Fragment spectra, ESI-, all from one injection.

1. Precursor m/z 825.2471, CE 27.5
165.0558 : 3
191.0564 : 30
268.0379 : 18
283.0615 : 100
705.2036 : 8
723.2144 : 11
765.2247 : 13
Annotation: C37H45O21-; most likely C36H44O19 as [M+HCOO]-. No structure assigned. Estimated probability 0.74.
Peak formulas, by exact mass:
  191.0564: C7H11O6-
  268.0379: C15H8O5-•
  283.0615: C16H11O5-
  705.2036: C33H37O17-
  723.2144: C33H39O18-
  765.2247: C35H41O19- loss of C2H4O2

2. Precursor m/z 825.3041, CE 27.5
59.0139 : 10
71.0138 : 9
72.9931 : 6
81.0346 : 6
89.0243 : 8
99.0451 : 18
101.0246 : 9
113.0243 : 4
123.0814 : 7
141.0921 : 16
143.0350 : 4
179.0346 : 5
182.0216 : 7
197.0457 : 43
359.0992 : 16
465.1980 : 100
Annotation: Fragments with one fitting formula: 141.0921 C8H13O2-, 123.0814 C8H11O-, 101.0246 C4H5O3-, 99.0451 C5H7O2-, 89.0243 C3H5O3-, 81.0346 C5H5O-, 72.9931 C2HO3-, 71.0138 C3H3O2-, 59.0139 C2H3O2-.

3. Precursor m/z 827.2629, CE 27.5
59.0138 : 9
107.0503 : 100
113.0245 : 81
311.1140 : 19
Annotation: Fragments with one fitting formula: 113.0245 C5H5O3-, 107.0503 C7H7O-, 59.0138 C2H3O2-. Commonly read as 113.0245 (hexuronic acid or hexose fragment), though other structures fit.

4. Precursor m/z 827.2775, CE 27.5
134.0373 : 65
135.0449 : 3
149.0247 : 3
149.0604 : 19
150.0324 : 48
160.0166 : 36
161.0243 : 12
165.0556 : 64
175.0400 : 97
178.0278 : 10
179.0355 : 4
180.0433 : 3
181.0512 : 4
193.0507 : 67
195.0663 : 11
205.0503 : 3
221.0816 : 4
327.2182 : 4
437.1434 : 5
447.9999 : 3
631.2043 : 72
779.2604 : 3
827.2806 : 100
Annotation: C41H47O18-; most likely C41H48O18 as [M-H]-. No structure assigned. Estimated probability 0.81.
Peak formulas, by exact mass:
  134.0373: C8H6O2-•
  149.0604: C9H9O2-
  150.0324: C8H6O3-•
  161.0243: C9H5O3-
  165.0556: C9H9O3-
  175.0400: C10H7O3-
  178.0278: C9H6O4-•
  193.0507: C10H9O4-
  195.0663: C10H11O4-
  221.0816: C12H13O4-
  631.2043: C31H35O14-
  827.2806: C41H47O18- precursor

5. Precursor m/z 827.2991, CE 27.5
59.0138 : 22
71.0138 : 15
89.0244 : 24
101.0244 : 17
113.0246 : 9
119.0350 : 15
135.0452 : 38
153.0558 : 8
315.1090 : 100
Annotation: Tentative composition C38H51O20-. Estimated probability 0.64.
Peak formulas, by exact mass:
  59.0138: C2H3O2-
  71.0138: C3H3O2-
  89.0244: C3H5O3-
  101.0244: C4H5O3-
  113.0246: C5H5O3-
  119.0350: C4H7O4-
  135.0452: C8H7O2-
  153.0558: C8H9O3-
  315.1090: C14H19O8-

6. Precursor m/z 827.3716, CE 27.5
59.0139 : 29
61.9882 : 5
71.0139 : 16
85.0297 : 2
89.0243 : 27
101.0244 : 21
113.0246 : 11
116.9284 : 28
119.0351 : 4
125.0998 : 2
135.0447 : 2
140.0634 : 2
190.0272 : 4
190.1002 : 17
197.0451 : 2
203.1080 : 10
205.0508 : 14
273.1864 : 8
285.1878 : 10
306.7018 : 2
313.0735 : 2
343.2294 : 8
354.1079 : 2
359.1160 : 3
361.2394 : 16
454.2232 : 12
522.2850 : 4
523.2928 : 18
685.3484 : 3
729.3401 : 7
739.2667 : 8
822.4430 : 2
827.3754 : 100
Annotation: Tentative composition C40H59O18-. Estimated probability 0.80.
Peak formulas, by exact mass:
  59.0139: C2H3O2-
  71.0139: C3H3O2-
  85.0297: C4H5O2-
  89.0243: C3H5O3-
  101.0244: C4H5O3-
  113.0246: C5H5O3-
  119.0351: C4H7O4-
  135.0447: C8H7O2-
  190.0272: C10H6O4-•
  190.1002: C12H14O2-•
  197.0451: C9H9O5-
  203.1080: C13H15O2-
  205.0508: C11H9O4-
  273.1864: C18H25O2-
  343.2294: C22H31O3-
  361.2394: C22H33O4-
  522.2850: C28H42O9-•
  523.2928: C28H43O9-
  827.3754: C40H59O18- precursor

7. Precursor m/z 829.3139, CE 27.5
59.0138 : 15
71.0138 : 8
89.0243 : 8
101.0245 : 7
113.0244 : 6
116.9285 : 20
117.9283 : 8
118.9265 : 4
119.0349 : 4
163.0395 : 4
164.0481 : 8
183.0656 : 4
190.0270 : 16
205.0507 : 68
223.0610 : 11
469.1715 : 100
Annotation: Tentative composition C38H53O20-. Estimated probability 0.75.
Peak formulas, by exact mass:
  59.0138: C2H3O2-
  71.0138: C3H3O2-
  89.0243: C3H5O3-
  101.0245: C4H5O3-
  113.0244: C5H5O3-
  119.0349: C4H7O4-
  190.0270: C10H6O4-•
  205.0507: C11H9O4-
  223.0610: C11H11O5-
  469.1715: C22H29O11-

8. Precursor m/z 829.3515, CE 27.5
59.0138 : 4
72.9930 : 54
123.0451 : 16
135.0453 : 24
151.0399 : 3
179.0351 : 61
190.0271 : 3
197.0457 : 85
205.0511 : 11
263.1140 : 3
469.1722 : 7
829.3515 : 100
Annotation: Fragments with one fitting formula: 123.0451 C7H7O2-, 72.9930 C2HO3-.

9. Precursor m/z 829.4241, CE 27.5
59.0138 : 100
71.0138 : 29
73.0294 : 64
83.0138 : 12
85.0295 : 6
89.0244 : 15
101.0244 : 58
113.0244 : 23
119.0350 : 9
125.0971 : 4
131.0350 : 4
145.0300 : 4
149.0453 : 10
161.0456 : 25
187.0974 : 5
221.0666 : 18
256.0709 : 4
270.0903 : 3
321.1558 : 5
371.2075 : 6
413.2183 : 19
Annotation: Tentative composition C41H65O17-. Estimated probability 0.58.
Peak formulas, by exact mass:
  59.0138: C2H3O2-
  71.0138: C3H3O2-
  73.0294: C3H5O2-
  83.0138: C4H3O2-
  85.0295: C4H5O2-
  89.0244: C3H5O3-
  101.0244: C4H5O3-
  113.0244: C5H5O3-
  119.0350: C4H7O4-
  131.0350: C5H7O4-
  149.0453: C5H9O5-
  161.0456: C6H9O5-
  187.0974: C9H15O4-
  221.0666: C8H13O7-
  321.1558: C14H25O8-
  371.2075: C19H31O7-
  413.2183: C21H33O8-

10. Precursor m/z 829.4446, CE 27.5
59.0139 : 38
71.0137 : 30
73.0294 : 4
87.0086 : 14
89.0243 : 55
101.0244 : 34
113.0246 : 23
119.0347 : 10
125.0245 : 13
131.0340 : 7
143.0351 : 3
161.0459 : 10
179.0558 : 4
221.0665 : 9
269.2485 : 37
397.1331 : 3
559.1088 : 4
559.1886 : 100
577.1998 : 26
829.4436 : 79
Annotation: Fragments with one fitting formula: 161.0459 C6H9O5-, 125.0245 C6H5O3-, 113.0246 C5H5O3-, 101.0244 C4H5O3-, 89.0243 C3H5O3-, 87.0086 C3H3O3-, 71.0137 C3H3O2-, 59.0139 C2H3O2-. Commonly read as 113.0246 (hexuronic acid or hexose fragment), 89.0243 (lactate), though other structures fit.

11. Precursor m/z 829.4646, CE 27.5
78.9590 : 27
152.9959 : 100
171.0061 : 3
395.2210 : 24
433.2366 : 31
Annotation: Tentative composition C46H70O11P-. Estimated probability 0.62.
Peak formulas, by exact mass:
  78.9590: O3P-
  152.9959: C3H6O5P-
  395.2210: C18H36O7P-
  433.2366: C21H38O7P-

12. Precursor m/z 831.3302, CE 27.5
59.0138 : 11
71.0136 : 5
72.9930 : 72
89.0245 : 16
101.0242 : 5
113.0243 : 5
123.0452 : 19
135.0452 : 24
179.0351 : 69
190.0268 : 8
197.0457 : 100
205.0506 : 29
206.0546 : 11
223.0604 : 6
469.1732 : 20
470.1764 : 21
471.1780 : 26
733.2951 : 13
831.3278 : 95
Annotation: Tentative composition C38H55O20-. Estimated probability 0.74.
Peak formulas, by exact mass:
  59.0138: C2H3O2-
  71.0136: C3H3O2-
  72.9930: C2HO3-
  89.0245: C3H5O3-
  101.0242: C4H5O3-
  113.0243: C5H5O3-
  123.0452: C7H7O2-
  135.0452: C8H7O2-
  179.0351: C9H7O4-
  197.0457: C9H9O5-
  205.0506: C11H9O4-
  223.0604: C11H11O5-
  469.1732: C22H29O11-
  733.2951: C33H49O18- loss of C5H6O2
  831.3278: C38H55O20- precursor

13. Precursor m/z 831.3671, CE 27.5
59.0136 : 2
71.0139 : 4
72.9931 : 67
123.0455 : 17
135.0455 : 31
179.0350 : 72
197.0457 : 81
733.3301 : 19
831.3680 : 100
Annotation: Fragments with one fitting formula: 123.0455 C7H7O2-, 72.9931 C2HO3-.

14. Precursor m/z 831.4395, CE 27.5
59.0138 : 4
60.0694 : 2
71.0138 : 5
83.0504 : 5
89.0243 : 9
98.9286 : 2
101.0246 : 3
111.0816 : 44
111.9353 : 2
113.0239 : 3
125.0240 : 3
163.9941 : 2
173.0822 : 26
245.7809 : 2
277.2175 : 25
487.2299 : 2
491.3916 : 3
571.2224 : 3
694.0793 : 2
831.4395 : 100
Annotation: Fragments with one fitting formula: 173.0822 C8H13O4-, 113.0239 C5H5O3-, 111.0816 C7H11O-, 101.0246 C4H5O3-, 89.0243 C3H5O3-, 83.0504 C5H7O-, 71.0138 C3H3O2-, 59.0138 C2H3O2-. Commonly read as 89.0243 (lactate), though other structures fit.

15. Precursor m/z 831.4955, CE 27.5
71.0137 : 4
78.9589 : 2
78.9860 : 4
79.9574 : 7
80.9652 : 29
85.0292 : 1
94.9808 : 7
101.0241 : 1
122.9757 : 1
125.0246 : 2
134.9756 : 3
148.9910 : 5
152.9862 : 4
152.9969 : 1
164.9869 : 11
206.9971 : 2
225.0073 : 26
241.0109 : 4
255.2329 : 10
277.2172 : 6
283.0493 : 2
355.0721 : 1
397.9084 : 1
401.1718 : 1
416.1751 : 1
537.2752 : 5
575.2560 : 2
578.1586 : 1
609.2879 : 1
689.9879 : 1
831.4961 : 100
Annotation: Fragments with one fitting formula: 125.0246 C6H5O3-, 71.0137 C3H3O2-.

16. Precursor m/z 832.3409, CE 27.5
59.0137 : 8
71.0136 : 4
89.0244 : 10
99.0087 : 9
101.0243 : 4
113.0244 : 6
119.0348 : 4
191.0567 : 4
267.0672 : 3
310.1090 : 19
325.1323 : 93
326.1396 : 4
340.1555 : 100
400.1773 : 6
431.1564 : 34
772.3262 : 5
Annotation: Fragments with one fitting formula: 113.0244 C5H5O3-, 99.0087 C4H3O3-, 89.0244 C3H5O3-, 59.0137 C2H3O2-.

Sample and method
Source given for the study: Coptis chinensis
MS platform: Q Exactive
Project: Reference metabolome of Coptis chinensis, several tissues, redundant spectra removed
